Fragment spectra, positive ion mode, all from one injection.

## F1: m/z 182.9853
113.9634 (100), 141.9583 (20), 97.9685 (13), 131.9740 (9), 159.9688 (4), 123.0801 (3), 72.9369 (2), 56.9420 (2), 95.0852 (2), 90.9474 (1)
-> Reads as inorganic or metal-containing ion. It comes off at 19.9 min. Collision energy 20.

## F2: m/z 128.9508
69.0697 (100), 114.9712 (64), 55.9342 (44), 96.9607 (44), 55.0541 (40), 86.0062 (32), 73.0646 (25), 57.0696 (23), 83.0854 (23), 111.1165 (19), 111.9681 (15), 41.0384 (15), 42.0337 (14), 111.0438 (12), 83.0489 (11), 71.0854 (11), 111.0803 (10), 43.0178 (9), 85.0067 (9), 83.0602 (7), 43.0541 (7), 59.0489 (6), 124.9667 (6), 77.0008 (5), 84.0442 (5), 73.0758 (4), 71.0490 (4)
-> Tentative composition C2H3Cl2O2+. This spectrum alone may not be enough to confirm it. Some main peaks are unassigned, so the spectrum may be mixed. It comes off at 19.9 min. Collision energy 20.

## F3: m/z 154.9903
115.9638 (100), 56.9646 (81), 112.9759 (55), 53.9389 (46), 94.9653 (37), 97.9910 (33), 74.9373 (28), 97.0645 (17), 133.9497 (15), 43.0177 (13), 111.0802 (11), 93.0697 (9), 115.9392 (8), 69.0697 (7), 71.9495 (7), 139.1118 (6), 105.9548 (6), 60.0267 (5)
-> Reads as inorganic or metal-containing ion. It comes off at 19.9 min. Collision energy 20.

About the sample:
Source: Homo sapiens
Mass spectrometer: Thermo Orbitrap Fusion Lumos Tribrid
Study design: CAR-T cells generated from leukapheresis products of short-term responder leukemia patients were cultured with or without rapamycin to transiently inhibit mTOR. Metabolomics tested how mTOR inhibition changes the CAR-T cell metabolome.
Method: reversed-phase positive mode
Material: CAR-T cells
Treatment: untreated control
Health: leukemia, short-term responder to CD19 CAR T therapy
Sample metadata: outcome: Short term responders
Title: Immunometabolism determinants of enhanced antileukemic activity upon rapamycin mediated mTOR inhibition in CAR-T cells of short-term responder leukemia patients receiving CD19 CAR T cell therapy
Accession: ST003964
